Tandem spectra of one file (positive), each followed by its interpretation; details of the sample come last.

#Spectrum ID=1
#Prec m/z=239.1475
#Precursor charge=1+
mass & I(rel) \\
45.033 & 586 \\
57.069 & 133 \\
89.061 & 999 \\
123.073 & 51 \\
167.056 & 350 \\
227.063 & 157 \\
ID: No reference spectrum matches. No formula scored well. Small ions: 89.061 C4H9O2+, 57.069 C4H9+, 45.033 C2H5O+. Possible markers: 89.061 (polyethylene glycol unit).

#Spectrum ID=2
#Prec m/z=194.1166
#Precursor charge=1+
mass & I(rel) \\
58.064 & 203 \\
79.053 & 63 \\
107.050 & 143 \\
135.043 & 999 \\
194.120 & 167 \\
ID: [M]+ of C11H16NO2; best candidate, uncertain: (4-carboxyphenyl)methyl-trimethylazanium, C[N+](C)(C)Cc1ccc(C(=O)O)cc1.
Ranked candidates for C11H16NO2 [M]+: 0.58 (4-carboxyphenyl)methyl-trimethylazanium, C[N+](C)(C)Cc1ccc(C(=O)O)cc1; 0.06 (3-carboxyphenyl)methyl-trimethylazanium, C[N+](C)(C)Cc1cccc(C(=O)O)c1; 0.36 none of these
Peaks: 58.064: C3H8N+; 79.053: C6H7+; 107.050: C7H7O+; 135.043: C8H7O2+; 194.120: C11H16NO2+ precursor

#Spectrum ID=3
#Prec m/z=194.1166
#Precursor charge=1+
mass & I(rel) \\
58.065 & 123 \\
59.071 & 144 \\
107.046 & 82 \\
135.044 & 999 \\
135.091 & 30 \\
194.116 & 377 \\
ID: [M]+ of C11H16NO2; best candidate, uncertain: (4-carboxyphenyl)methyl-trimethylazanium, C[N+](C)(C)Cc1ccc(C(=O)O)cc1.
Ranked candidates for C11H16NO2 [M]+: 0.57 (4-carboxyphenyl)methyl-trimethylazanium, C[N+](C)(C)Cc1ccc(C(=O)O)cc1; 0.06 (3-carboxyphenyl)methyl-trimethylazanium, C[N+](C)(C)Cc1cccc(C(=O)O)c1; 0.37 none of these
Peaks: 58.065: C3H8N+; 135.044: C8H7O2+; 194.116: C11H16NO2+ precursor

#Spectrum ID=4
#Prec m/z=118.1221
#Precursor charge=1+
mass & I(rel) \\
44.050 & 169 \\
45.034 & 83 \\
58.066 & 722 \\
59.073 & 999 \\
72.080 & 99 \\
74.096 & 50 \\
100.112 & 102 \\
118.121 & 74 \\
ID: [M+H]+ of C6H15NO, probably N,N-Diethylethanolamine, CCN(CC)CCO. Class: Organonitrogen compounds.
Ranked candidates for C6H15NO [M+H]+: 0.80 N,N-Diethylethanolamine, CCN(CC)CCO; 0.20 none of these
Peaks: 44.050: C2H6N+; 45.034: C2H5O+; 58.066: C3H8N+; 72.080: C4H10N+; 74.096: C4H12N+; 100.112: C6H14N+; 118.121: C6H16NO+ precursor

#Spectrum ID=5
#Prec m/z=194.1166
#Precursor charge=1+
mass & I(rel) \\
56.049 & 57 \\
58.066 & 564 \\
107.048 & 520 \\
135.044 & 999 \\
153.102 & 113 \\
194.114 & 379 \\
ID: [M]+ of C11H16NO2; best candidate, uncertain: (4-carboxyphenyl)methyl-trimethylazanium, C[N+](C)(C)Cc1ccc(C(=O)O)cc1.
Ranked candidates for C11H16NO2 [M]+: 0.56 (4-carboxyphenyl)methyl-trimethylazanium, C[N+](C)(C)Cc1ccc(C(=O)O)cc1; 0.06 (3-carboxyphenyl)methyl-trimethylazanium, C[N+](C)(C)Cc1cccc(C(=O)O)c1; 0.38 none of these
Peaks: 56.049: C3H6N+; 58.066: C3H8N+; 107.048: C7H7O+; 135.044: C8H7O2+

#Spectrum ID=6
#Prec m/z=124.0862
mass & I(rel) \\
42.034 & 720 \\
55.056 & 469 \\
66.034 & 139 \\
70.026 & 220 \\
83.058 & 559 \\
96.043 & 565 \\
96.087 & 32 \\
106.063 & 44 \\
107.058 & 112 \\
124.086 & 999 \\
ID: The ion is C6H10N3+. A better scan would help confirm this.

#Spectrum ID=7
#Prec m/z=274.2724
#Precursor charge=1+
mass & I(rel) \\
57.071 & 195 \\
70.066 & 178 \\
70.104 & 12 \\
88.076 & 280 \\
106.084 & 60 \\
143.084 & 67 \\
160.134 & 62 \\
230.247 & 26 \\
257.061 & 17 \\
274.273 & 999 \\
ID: The ion is C16H36NO2+. A better scan would help confirm this.
Ranked candidates: 0.30 Palmitic acid, CCCCCCCCCCCCCCCC(=O)O as [M+NH4]+; 0.18 Lauryldiethanolamine, CCCCCCCCCCCCN(CCO)CCO as [M+H]+; 0.52 none of these
Peaks: 57.071: C4H9+; 70.066: C4H8N+; 88.076: C4H10NO+; 160.134: C8H18NO2+; 230.247: C14H32NO+; 274.273: C16H36NO2+ precursor

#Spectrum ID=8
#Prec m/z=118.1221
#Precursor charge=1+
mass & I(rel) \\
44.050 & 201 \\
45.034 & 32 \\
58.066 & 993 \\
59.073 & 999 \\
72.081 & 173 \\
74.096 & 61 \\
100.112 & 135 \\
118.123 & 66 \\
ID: [M+H]+ of C6H15NO, probably N,N-Diethylethanolamine, CCN(CC)CCO.
Ranked candidates for C6H15NO [M+H]+: 0.80 N,N-Diethylethanolamine, CCN(CC)CCO; 0.20 none of these
Peaks: 44.050: C2H6N+; 58.066: C3H8N+; 72.081: C4H10N+; 74.096: C4H12N+; 100.112: C6H14N+; 118.123: C6H16NO+ precursor

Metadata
Source: Homo sapiens
Acquired on: 6545 Q-TOF LC/MS
Project: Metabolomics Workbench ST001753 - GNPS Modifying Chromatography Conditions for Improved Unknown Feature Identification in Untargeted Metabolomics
